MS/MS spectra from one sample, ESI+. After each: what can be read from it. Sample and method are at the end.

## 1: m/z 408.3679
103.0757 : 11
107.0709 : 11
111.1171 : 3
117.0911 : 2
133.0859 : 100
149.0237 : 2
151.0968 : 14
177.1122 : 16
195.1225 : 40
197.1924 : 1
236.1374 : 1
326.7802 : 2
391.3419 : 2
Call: Small ions: 133.0859 C6H13O3+, 107.0709 C4H11O3+, 103.0757 C5H11O2+. It comes off at 399 s.

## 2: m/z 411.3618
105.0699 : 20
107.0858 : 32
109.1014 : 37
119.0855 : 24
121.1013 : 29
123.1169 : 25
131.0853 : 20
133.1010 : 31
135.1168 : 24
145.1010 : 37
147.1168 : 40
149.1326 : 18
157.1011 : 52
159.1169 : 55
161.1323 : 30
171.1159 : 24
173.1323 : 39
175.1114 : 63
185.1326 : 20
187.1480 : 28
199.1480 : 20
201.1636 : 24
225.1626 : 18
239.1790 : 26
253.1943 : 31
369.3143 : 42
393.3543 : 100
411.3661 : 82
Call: Small ions: 159.1169 C12H15+, 157.1011 C12H13+, 147.1168 C11H15+. It comes off at 402 s.

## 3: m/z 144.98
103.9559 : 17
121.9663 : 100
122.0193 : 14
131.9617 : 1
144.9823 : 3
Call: Reads as inorganic or metal-containing ion. A better scan would help confirm this. Confidence 0.78. It comes off at 402 s.

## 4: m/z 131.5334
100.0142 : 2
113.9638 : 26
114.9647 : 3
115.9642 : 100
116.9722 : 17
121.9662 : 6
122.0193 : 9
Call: Reads as inorganic or metal-containing ion. Confidence 0.80. It comes off at 405 s.

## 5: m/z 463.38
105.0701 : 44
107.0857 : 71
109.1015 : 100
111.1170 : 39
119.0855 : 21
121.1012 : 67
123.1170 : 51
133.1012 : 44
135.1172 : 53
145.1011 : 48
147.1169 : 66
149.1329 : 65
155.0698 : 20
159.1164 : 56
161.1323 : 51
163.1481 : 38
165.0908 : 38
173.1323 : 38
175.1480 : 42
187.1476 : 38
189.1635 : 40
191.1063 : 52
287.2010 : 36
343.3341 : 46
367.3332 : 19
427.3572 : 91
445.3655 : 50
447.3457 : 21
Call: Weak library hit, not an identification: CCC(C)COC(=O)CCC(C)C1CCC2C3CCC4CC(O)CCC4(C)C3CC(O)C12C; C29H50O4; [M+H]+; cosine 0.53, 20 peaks. Small ions: 121.1012 C9H13+, 109.1015 C8H13+, 107.0857 C8H11+. It comes off at 409 s.

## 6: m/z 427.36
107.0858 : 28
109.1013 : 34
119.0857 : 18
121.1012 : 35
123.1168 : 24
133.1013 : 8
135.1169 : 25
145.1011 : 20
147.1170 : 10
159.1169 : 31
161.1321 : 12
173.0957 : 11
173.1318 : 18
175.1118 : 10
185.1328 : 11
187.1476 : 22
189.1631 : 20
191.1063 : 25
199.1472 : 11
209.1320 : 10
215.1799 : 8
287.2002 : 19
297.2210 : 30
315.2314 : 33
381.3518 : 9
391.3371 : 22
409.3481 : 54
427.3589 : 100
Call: Small ions: 159.1169 C12H15+, 121.1012 C9H13+, 109.1013 C8H13+. It comes off at 410 s.

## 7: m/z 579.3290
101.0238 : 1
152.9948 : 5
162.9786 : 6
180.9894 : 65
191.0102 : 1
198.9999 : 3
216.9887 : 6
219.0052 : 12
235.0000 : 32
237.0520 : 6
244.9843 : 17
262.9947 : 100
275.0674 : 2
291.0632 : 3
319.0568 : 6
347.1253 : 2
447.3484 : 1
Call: Not annotated. It comes off at 410 s.

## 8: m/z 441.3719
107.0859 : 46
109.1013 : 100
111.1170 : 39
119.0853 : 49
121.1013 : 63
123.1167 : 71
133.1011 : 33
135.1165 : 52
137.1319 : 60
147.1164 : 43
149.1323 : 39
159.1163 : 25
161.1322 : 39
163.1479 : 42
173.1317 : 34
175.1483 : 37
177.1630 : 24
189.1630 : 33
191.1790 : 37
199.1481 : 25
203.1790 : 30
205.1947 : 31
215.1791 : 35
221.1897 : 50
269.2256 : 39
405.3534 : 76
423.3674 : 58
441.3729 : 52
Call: Small ions: 123.1167 C9H15+, 121.1013 C9H13+, 109.1013 C8H13+. It comes off at 411 s.

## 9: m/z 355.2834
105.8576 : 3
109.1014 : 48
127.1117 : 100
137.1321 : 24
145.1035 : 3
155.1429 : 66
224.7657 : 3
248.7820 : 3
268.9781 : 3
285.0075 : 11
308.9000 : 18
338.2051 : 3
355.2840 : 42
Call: Small ions: 155.1429 C10H19O+, 127.1117 C8H15O+, 109.1014 C8H13+. It comes off at 411 s.

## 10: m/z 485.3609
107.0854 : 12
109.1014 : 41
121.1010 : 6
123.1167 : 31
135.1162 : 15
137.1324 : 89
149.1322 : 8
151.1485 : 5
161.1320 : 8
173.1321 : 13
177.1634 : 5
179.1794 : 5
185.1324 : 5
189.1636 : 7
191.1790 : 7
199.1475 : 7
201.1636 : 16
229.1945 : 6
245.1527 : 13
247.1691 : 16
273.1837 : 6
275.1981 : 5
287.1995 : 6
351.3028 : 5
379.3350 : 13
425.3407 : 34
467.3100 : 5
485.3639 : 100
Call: Small ions: 137.1324 C10H17+, 123.1167 C9H15+, 109.1014 C8H13+. It comes off at 412 s.

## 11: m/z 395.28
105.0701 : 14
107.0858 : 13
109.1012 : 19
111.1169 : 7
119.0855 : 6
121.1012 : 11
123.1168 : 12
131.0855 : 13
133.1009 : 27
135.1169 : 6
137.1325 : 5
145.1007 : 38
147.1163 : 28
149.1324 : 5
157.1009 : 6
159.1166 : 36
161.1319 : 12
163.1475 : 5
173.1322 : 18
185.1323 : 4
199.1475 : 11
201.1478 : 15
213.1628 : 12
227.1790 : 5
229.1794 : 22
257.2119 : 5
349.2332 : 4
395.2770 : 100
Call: Small ions: 159.1166 C12H15+, 147.1163 C11H15+, 145.1007 C11H13+. It comes off at 413 s.

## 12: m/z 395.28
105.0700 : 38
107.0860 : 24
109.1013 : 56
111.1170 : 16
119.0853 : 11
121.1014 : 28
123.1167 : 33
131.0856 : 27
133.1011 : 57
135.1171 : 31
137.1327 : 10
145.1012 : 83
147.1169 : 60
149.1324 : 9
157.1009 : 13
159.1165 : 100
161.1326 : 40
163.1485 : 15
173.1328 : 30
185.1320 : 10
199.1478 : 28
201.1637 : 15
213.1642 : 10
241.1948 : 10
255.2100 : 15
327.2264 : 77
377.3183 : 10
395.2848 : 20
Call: Small ions: 159.1165 C12H15+, 147.1169 C11H15+, 145.1012 C11H13+. It comes off at 424 s.

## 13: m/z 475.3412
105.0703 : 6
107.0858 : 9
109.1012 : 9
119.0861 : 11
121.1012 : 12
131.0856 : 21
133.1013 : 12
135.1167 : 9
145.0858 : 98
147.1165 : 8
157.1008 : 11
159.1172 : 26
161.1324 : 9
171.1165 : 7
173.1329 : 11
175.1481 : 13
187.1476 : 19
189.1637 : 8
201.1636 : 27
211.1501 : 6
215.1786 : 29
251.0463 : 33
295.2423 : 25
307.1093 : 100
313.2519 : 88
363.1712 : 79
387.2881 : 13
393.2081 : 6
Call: Small ions: 159.1172 C12H15+, 145.0858 C7H13O3+, 131.0856 C10H11+. It comes off at 434 s.

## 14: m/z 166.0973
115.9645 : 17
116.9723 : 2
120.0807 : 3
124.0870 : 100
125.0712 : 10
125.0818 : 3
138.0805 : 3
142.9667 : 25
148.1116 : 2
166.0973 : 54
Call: Small ions: 125.0712 C6H9N2O+, 124.0870 C6H10N3+. It comes off at 436 s.

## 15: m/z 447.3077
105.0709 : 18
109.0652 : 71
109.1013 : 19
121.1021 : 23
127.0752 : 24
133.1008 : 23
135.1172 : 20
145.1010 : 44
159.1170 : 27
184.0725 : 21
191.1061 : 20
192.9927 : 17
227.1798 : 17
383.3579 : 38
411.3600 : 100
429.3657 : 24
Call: Small ions: 159.1170 C12H15+, 145.1010 C11H13+, 109.0652 C7H9O+. It comes off at 439 s.

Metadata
The study covers: Homo sapiens, Felis catus
Mass spectrometer: qExactive
Extract: 70% methanol swab extract
Method: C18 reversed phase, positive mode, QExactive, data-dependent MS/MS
Title: Fermentation Festival Samples GNPS
Keywords: Fermentation
Repository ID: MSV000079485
